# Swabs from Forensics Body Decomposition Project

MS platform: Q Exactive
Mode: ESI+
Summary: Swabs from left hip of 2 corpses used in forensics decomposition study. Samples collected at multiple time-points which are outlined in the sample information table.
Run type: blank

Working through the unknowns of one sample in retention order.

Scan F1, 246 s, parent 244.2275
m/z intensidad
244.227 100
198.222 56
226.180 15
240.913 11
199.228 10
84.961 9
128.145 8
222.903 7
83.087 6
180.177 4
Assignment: Ion C14H30NO2+, likely [M+H]+ of C14H29NO2; structure open. Likely class: Carboxylic acids and derivatives.
Peaks:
- 83.087 C6H11+
- 198.222 C13H28N+ (CH2O2 lost)
- 244.227 precursor
Structure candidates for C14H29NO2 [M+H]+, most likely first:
- CCCCCCCCNC(C(=O)O)C(C)CC 0.24
- 2-Amino-tetradecanoic acid, CCCCCCCCCCCCC(N)C(=O)O 0.05
- CCCCCCNC(CCCCCC)C(=O)O (in silico) 0.03
- CCCCCCCNC(CCCCC)C(=O)O (in silico) 0.03
- something else 0.65

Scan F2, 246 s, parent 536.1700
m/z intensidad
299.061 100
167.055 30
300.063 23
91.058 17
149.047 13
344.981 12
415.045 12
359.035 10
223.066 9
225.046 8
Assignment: Reads as siloxane background ion.

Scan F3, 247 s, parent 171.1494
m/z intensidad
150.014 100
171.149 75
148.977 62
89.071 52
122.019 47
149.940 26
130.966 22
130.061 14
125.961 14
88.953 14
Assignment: Ion formula probably C9H19N2O+. The call may need more than this one scan. Some main peaks are unassigned, so the spectrum may be mixed.

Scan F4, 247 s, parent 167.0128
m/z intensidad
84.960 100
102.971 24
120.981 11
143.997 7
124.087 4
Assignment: Reads as inorganic or metal-containing ion.

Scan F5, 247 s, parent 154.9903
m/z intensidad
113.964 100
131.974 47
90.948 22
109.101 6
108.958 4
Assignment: Likely iron adduct ion: FeC4H7N2O+.

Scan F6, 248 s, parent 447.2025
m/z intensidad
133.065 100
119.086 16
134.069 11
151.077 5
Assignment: Ion C24H31O8+, likely [M+H]+ of C24H30O8; structure open.
Peaks:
- 119.086 C9H11+
- 133.065 C9H9O+

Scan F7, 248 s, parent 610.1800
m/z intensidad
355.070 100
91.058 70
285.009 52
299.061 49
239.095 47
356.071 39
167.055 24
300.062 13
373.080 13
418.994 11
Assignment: Reads as siloxane background ion.

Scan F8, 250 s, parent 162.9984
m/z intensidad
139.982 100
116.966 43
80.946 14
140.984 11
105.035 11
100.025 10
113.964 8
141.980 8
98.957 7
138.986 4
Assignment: Reads as inorganic or metal-containing ion.

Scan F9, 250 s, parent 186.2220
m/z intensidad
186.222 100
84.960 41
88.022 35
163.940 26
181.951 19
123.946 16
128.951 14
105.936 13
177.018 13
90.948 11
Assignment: Ion formula probably C12H28N+. Possibly formed in the source. Some main peaks are unassigned, so the spectrum may be mixed.

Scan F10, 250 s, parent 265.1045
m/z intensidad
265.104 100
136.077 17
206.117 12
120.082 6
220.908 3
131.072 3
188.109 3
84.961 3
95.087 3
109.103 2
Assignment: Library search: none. Formula: undetermined. Fragments with one fitting formula: 131.072 C6H11O3+, 95.087 C7H11+.

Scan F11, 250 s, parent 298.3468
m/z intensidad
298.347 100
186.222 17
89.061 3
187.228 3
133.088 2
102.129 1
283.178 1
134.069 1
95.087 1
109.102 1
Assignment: Ion formula probably C20H44N+. Likely class: Organonitrogen compounds.
Peaks:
- 186.222 C12H28N+
- 298.347 precursor

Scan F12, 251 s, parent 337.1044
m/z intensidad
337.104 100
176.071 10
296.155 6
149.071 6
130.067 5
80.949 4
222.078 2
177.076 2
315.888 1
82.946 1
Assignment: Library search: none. Formula: undetermined.

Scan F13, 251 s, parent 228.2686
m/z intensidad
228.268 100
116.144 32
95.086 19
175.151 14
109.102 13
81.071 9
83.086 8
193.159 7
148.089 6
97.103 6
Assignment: Ion formula C15H34N+; adduct and structure open.

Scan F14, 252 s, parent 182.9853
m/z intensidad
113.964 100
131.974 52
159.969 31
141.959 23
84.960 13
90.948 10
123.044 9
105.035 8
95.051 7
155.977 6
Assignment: Reads as inorganic or metal-containing ion.

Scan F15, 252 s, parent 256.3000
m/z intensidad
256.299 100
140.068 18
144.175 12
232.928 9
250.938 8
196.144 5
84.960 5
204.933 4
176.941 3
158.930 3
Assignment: Ion formula C17H38N+; adduct and structure open. This scan alone may not settle the call.

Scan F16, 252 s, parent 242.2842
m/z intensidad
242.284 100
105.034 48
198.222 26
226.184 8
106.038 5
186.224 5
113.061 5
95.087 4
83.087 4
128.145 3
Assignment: Ion formula C16H36N+; adduct and structure open.

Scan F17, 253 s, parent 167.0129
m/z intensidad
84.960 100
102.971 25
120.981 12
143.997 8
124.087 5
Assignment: Reads as inorganic or metal-containing ion.

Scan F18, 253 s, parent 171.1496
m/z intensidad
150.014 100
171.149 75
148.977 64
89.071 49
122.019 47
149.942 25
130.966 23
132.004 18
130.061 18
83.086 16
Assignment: Ion formula probably C9H19N2O+. The call may need more than this one scan. Some main peaks are unassigned, so the spectrum may be mixed.

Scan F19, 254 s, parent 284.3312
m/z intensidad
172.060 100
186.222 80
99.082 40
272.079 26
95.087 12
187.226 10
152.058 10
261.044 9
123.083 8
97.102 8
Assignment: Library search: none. Formula: undetermined.

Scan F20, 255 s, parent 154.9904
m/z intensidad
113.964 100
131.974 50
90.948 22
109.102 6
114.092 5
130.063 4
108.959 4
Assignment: Likely iron adduct ion: FeC4H7N2O+.

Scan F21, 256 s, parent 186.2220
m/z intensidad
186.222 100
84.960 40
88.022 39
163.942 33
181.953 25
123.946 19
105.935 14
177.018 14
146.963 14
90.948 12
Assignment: Ion formula probably C12H28N+. The call may need more than this one scan. Some main peaks are unassigned, so the spectrum may be mixed.

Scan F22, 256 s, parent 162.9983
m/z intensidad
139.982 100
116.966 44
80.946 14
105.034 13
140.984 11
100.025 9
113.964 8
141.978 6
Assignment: Reads as inorganic or metal-containing ion.

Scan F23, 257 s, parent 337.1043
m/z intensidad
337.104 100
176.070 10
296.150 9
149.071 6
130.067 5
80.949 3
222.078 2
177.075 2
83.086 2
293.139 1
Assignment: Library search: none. Formula: undetermined. Fragments with one fitting formula: 83.086 C6H11+.

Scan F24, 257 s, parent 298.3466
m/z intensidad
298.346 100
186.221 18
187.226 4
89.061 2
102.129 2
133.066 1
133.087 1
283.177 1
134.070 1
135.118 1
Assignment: Ion formula C20H44N+; adduct and structure open. This scan alone may not settle the call.
Peaks:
- 186.221 C12H28N+
- 298.346 precursor

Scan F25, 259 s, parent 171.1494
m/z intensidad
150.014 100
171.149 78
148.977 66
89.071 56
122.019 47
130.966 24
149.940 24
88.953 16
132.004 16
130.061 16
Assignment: Ion formula probably C9H19N2O+. The call may need more than this one scan. Some main peaks are unassigned, so the spectrum may be mixed.

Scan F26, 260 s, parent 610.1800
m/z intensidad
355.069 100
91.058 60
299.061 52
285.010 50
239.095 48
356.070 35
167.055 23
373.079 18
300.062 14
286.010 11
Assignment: Reads as siloxane background ion.

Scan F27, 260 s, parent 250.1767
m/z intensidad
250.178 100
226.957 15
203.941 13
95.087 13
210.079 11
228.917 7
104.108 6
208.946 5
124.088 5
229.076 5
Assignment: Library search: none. Formula: undetermined. Fragments with one fitting formula: 104.108 C5H14NO+. Commonly read as 104.108 (choline), though other structures fit.

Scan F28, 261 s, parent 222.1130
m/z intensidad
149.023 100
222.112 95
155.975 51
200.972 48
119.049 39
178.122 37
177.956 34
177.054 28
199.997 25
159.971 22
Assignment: Ion formula C12H16NO3+; adduct and structure open. This scan alone may not settle the call.

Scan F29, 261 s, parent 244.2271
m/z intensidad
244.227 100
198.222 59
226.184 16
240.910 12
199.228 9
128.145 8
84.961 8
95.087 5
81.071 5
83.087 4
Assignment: Ion C14H30NO2+, likely [M+H]+ of C14H29NO2; structure open.
Peaks:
- 81.071 C6H9+
- 83.087 C6H11+
- 95.087 C7H11+
- 198.222 C13H28N+ (CH2O2 lost)
- 244.227 precursor
Structure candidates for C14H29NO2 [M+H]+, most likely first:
- CCCCCCCCNC(C(=O)O)C(C)CC 0.24
- 2-Amino-tetradecanoic acid, CCCCCCCCCCCCC(N)C(=O)O 0.05
- CCCCCCNC(CCCCCC)C(=O)O (in silico) 0.03
- CCCCCCCNC(CCCCC)C(=O)O (in silico) 0.03
- something else 0.65

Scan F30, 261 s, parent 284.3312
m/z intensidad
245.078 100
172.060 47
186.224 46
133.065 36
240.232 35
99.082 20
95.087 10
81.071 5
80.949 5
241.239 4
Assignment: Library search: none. Formula: undetermined. Fragments with one fitting formula: 81.071 C6H9+.
